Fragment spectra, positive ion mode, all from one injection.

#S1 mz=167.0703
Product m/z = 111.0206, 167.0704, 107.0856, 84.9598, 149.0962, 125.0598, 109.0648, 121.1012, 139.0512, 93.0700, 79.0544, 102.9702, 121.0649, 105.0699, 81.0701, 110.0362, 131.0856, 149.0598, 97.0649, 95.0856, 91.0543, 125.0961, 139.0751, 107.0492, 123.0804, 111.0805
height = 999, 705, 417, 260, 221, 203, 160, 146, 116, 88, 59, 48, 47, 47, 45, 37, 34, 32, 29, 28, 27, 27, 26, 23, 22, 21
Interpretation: C9H11O3+; most likely C9H10O3 as [M+H]+. No structure assigned. Much of the strong signal is not assigned to this ion. Eluted at 4.7 min.

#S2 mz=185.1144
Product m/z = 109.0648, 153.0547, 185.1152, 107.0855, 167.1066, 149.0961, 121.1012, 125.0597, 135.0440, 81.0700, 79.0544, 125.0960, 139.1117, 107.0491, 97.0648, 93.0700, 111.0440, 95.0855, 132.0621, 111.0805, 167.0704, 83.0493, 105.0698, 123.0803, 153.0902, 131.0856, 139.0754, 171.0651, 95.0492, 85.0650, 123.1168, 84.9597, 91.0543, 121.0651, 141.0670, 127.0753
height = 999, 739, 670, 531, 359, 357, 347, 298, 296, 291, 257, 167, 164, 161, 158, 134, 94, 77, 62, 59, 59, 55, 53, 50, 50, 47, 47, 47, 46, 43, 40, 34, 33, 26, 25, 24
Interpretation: Best ion formula, uncertain: C8H18NaO3+. Another ion of the same compound would help confirm this. Eluted at 4.7 min.

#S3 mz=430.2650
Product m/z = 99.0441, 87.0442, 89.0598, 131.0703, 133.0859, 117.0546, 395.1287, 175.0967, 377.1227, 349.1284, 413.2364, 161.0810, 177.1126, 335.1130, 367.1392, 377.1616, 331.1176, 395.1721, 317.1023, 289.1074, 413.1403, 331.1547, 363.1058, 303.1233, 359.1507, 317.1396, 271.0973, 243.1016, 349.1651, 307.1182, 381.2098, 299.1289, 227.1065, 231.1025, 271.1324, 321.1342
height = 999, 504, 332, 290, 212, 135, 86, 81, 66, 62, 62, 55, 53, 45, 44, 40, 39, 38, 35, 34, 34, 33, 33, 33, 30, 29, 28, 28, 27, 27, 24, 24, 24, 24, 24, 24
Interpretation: [M+NH4]+ of C18H36O10; a weak lead is COC(=O)CCOCCOCCOCCOCCOCCOCCOCCO or something close to it. Eluted at 4.7 min.
Ranked candidates for C18H36O10 [M+NH4]+: COC(=O)CCOCCOCCOCCOCCOCCOCCOCCO, p=0.27; not listed, p=0.73
Assigned peaks: 87.0442 = C4H7O2+; 89.0598 = C4H9O2+; 99.0441 = C5H7O2+; 117.0546 = C5H9O3+; 131.0703 = C6H11O3+; 133.0859 = C6H13O3+; 161.0810 = C7H13O4+; 175.0967 = C8H15O4+; 177.1126 = C8H17O4+

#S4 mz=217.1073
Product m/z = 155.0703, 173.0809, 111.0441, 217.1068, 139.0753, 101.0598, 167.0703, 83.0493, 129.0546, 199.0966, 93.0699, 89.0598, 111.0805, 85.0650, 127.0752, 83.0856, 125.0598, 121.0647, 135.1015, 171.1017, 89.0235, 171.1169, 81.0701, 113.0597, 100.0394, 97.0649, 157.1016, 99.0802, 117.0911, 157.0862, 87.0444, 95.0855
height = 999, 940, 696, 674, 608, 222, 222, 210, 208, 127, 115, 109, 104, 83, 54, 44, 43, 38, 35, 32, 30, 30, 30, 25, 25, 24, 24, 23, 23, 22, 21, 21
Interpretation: [M+H]+ of C10H16O5; best candidate, uncertain: Lactone G (AA-DEG), O=C1CCCCC(=O)OCCOCCO1. Eluted at 4.7 min.
Ranked candidates for C10H16O5 [M+H]+: Lactone G (AA-DEG), O=C1CCCCC(=O)OCCOCCO1, p=0.60; not listed, p=0.40
Assigned peaks: 83.0493 = C5H7O+; 83.0856 = C6H11+; 85.0650 = C5H9O+; 89.0598 = C4H9O2+; 93.0699 = C7H9+; 101.0598 = C5H9O2+; 111.0441 = C6H7O2+; 111.0805 = C7H11O+; 125.0598 = C7H9O2+; 127.0752 = C7H11O2+; 129.0546 = C6H9O3+; 139.0753 = C8H11O2+; 155.0703 = C8H11O3+; 167.0703 = C9H11O3+; 173.0809 = C8H13O4+; 199.0966 = C10H15O4+; 217.1068 = C10H17O5+ precursor

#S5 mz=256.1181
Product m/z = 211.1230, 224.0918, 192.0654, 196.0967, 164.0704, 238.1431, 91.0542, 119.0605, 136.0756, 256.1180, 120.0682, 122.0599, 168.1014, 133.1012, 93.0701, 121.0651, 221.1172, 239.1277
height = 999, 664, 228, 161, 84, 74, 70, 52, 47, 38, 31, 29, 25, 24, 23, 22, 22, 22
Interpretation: C12H18NO5+; most likely C12H17NO5 as [M+H]+. No structure assigned. Eluted at 4.8 min.
Assigned peaks: 91.0542 = C7H7+; 136.0756 = C8H10NO+; 164.0704 = C9H10NO2+; 192.0654 = C10H10NO3+; 196.0967 = C10H14NO3+; 224.0918 = C11H14NO4+; 256.1180 = C12H18NO5+ precursor

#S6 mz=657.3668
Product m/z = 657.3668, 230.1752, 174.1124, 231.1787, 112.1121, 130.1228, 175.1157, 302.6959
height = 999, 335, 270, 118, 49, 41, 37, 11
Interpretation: Best ion formula, uncertain: C28H58NaO15+. Another ion of the same compound would help confirm this. Eluted at 4.8 min.

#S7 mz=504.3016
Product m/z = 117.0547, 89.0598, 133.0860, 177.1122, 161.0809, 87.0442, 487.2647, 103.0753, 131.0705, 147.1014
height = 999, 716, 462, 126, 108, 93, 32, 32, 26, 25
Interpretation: Likely COC(=O)COCCOCCOCCOCCOCCOCCOCCOCCOCCO (C21H42O12, [M+NH4]+). Likely class: Carboxylic acids and derivatives. Eluted at 4.8 min.
Ranked candidates for C21H42O12 [M+NH4]+: COC(=O)COCCOCCOCCOCCOCCOCCOCCOCCOCCO, p=0.78; not listed, p=0.22
Assigned peaks: 87.0442 = C4H7O2+; 89.0598 = C4H9O2+; 117.0547 = C5H9O3+; 133.0860 = C6H13O3+; 161.0809 = C7H13O4+; 177.1122 = C8H17O4+

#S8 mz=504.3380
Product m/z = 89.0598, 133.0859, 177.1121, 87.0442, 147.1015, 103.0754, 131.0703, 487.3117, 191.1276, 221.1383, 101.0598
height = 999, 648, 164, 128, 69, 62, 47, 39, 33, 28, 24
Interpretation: [M+NH4]+ of C22H46O11; best candidate, uncertain: CCOCCOCCOCCOCCOCCOCCOCCOCCOCCOCCO. Eluted at 4.8 min.
Ranked candidates for C22H46O11 [M+NH4]+: CCOCCOCCOCCOCCOCCOCCOCCOCCOCCOCCO, p=0.62; OCCOCCOCCOCCOCCCCOCCOCCOCCOCCOCCO, p=0.03; not listed, p=0.35
Assigned peaks: 87.0442 = C4H7O2+; 89.0598 = C4H9O2+; 103.0754 = C5H11O2+; 131.0703 = C6H11O3+; 133.0859 = C6H13O3+; 147.1015 = C7H15O3+; 177.1121 = C8H17O4+

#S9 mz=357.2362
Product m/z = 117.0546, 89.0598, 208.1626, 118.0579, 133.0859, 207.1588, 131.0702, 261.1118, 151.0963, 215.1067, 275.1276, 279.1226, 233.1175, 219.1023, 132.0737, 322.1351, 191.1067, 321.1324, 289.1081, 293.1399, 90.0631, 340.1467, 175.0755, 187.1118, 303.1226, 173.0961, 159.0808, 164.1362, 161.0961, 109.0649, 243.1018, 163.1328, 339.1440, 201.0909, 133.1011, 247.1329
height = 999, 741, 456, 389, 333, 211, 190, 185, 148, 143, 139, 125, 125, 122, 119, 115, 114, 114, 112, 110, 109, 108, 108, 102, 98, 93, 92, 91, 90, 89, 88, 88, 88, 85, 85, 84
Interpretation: Fragments with one fitting formula: 163.1328 C8H19O3+, 151.0963 C6H15O4+, 133.1011 C10H13+, 133.0859 C6H13O3+, 131.0702 C6H11O3+, 117.0546 C5H9O3+, 109.0649 C7H9O+, 89.0598 C4H9O2+. Eluted at 4.9 min.

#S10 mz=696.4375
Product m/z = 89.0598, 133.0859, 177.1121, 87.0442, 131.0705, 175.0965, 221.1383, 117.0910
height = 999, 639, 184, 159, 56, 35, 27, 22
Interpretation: Likely HO-PEG15-OH, OCCOCCOCCOCCOCCOCCOCCOCCOCCOCCOCCOCCOCCOCCOCCO (C30H62O16, [M+NH4]+). Eluted at 4.9 min.
Ranked candidates for C30H62O16 [M+NH4]+: HO-PEG15-OH, OCCOCCOCCOCCOCCOCCOCCOCCOCCOCCOCCOCCOCCOCCOCCO, p=0.89; not listed, p=0.11
Assigned peaks: 87.0442 = C4H7O2+; 89.0598 = C4H9O2+; 131.0705 = C6H11O3+; 133.0859 = C6H13O3+; 177.1121 = C8H17O4+

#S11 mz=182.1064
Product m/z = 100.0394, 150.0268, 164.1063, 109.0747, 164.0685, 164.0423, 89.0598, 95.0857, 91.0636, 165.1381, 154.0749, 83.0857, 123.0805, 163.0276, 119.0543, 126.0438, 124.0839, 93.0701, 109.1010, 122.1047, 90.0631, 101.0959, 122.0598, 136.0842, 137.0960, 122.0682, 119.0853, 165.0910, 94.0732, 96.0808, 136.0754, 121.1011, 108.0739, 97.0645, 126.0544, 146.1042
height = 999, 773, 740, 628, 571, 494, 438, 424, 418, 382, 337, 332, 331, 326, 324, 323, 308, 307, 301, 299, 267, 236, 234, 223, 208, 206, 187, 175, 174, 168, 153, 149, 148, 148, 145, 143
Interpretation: Mass differences fit C2H4 to 154.0749, C4H8 to 126.0438. Fragments with one fitting formula: 137.0960 C9H13O+, 136.0754 C8H10NO+, 123.0805 C8H11O+, 122.0598 C7H8NO+, 121.1011 C9H13+, 119.0853 C9H11+, 109.1010 C8H13+, 101.0959 C6H13O+. Eluted at 4.9 min.

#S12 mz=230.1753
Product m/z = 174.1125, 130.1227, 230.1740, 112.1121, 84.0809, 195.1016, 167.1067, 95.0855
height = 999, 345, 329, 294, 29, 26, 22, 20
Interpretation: Likely Icaridin, CCC(C)OC(=O)N1CCCCC1CCO (C12H23NO3, [M+H]+). Likely class: Piperidines. Eluted at 4.9 min.
Ranked candidates for C12H23NO3 [M+H]+: Icaridin, CCC(C)OC(=O)N1CCCCC1CCO, p=0.81; not listed, p=0.19
Assigned peaks: 112.1121 = C7H14N+; 130.1227 = C7H16NO+; 174.1125 = C8H16NO3+; 230.1740 = C12H24NO3+ precursor

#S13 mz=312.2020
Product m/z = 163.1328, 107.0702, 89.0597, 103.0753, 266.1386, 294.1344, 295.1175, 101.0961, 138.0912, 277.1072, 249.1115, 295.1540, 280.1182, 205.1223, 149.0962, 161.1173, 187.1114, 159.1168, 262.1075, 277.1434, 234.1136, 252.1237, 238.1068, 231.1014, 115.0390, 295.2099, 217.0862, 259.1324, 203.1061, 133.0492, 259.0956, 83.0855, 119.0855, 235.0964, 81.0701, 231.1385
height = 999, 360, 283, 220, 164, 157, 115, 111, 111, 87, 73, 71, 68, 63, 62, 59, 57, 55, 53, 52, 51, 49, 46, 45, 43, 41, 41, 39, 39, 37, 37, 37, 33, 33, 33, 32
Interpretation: C13H30NO7+; most likely C13H26O7 as [M+NH4]+. No structure assigned. Eluted at 5.0 min.
Ranked candidates for C13H26O7 [M+NH4]+: CCCCOCCOCCOC1OCC(O)C(O)C1O (in silico), p=0.11; not listed, p=0.89
Assigned peaks: 89.0597 = C4H9O2+; 101.0961 = C6H13O+; 103.0753 = C5H11O2+; 107.0702 = C4H11O3+; 115.0390 = C5H7O3+; 149.0962 = C10H13O+; 159.1168 = C12H15+; 161.1173 = C8H17O3+; 163.1328 = C8H19O3+

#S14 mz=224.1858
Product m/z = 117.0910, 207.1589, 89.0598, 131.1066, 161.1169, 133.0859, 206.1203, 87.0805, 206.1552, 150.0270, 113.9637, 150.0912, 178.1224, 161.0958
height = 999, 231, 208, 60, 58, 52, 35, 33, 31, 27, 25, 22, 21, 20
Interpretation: [M+NH4]+ of C10H22O4; best candidate, uncertain: 1-ethoxy-2-[2-(2-ethoxyethoxy)ethoxy]ethane, CCOCCOCCOCCOCC. Likely class: Organooxygen compounds. Eluted at 5.0 min.
Ranked candidates for C10H22O4 [M+NH4]+: 1-ethoxy-2-[2-(2-ethoxyethoxy)ethoxy]ethane, CCOCCOCCOCCOCC, p=0.59; not listed, p=0.41
Assigned peaks: 89.0598 = C4H9O2+; 117.0910 = C6H13O2+; 131.1066 = C7H15O2+; 161.1169 = C8H17O3+; 207.1589 = C10H23O4+

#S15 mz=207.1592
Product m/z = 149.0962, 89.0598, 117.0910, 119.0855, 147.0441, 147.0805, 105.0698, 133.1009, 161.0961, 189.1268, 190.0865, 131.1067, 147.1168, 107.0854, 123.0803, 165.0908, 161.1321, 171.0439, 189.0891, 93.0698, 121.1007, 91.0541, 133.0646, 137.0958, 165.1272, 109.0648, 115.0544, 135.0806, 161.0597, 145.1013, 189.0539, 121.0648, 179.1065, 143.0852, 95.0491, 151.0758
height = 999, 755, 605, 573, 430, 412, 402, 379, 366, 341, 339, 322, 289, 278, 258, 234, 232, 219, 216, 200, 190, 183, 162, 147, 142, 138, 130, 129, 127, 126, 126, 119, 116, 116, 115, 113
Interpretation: C10H23O4+; most likely C10H22O4 as [M+H]+. No structure assigned. Eluted at 5.0 min.

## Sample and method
Source given for the study: environmental samples
Acquired on: Q Exactive
Preparation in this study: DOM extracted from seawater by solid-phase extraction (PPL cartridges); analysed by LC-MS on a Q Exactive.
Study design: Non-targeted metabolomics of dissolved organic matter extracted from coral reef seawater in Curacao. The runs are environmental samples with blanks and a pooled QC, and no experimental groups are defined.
Extract: solid-phase extraction (PPL)
Material: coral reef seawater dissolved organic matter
Method: Q Exactive LC-MS
Setting: coral reef
Dataset: DOM - Curacao Coral Reef
Tags: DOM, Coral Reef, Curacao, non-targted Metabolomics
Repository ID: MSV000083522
